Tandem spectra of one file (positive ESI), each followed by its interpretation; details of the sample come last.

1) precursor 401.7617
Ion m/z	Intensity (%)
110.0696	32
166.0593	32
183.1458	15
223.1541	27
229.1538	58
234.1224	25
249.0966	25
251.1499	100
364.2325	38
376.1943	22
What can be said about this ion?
No confident formula. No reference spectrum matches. Elutes at 5.0 min.

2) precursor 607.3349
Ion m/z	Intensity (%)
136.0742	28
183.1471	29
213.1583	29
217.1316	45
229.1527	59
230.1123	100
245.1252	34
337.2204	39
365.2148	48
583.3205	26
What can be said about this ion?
No confident formula. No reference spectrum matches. Elutes at 5.1 min.

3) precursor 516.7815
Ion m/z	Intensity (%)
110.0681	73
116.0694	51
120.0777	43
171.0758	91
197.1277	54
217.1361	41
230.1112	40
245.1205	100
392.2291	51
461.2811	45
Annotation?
Fragments with one fitting formula: 116.0694 C5H10NO2+. No confident formula. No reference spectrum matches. Elutes at 5.1 min.

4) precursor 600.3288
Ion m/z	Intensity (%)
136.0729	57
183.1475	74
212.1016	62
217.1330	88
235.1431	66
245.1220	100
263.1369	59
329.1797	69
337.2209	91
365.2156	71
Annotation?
No confident formula. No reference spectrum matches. Elutes at 5.1 min.

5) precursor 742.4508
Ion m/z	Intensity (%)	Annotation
155.0804	50	C7H11N2O2+
183.1478	81	C10H19N2O+
211.1430	100	C11H19N2O2+
231.1680	27
324.2265	43	C17H30N3O3+
441.3049	93	C22H41N4O5+
484.2918	27
512.2846	32
625.3687	43
742.4496	48	precursor
Best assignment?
[M+H]+ of C38H59N7O8; a weak lead is CCC(C)C(NC(=O)C(NC(=O)C1CCCN1C(=O)C(Cc1ccccc1)NC(=O)C1CCCN1C(=O)CN)C(C)CC)C(=O)NC(C(=O)O)C(C)C or something close to it. Class: Polypeptides. Elutes at 5.2 min.
Possible structures for C38H59N7O8 [M+H]+ (probability): 0.42 CCC(C)C(NC(=O)C(NC(=O)C1CCCN1C(=O)C(Cc1ccccc1)NC(=O)C1CCCN1C(=O)CN)C(C)CC)C(=O)NC(C(=O)O)C(C)C | 0.12 CCC(C)C(NC(=O)C1CCCN1C(=O)C(Cc1ccccc1)NC(=O)C1CCCN1C(=O)CN)C(=O)NC(CC(C)C)C(=O)NC(C(=O)O)C(C)C | 0.46 other

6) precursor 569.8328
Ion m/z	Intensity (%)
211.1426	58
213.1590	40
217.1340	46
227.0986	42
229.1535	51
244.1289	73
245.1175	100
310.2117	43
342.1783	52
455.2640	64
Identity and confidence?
No confident formula. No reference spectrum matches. Elutes at 5.2 min.

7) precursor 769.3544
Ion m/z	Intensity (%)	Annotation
229.1542	2
233.1276	3
398.1669	2
473.2730	6
474.2784	2
509.2344	2
626.2889	2
672.3041	6	C36H42N5O8+ (loss of C3H8NNaO)
673.2992	2
769.3521	100	precursor
Which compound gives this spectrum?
Likely formula C39H50N6O9 ([M+Na]+, ion C39H50N6NaO9+). Another ion of the same compound would help confirm this. Elutes at 5.3 min.

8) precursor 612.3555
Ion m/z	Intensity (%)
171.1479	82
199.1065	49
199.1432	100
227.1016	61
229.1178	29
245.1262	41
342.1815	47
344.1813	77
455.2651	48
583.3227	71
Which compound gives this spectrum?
No confident formula. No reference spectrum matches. Elutes at 5.3 min.

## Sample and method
Organism: Staphylococcus aureus
Instrument: impact
Sample metadata: method: positive polarity, MS2; strain: LAC; medium: CA-MHB; time: 2.0 h
Study: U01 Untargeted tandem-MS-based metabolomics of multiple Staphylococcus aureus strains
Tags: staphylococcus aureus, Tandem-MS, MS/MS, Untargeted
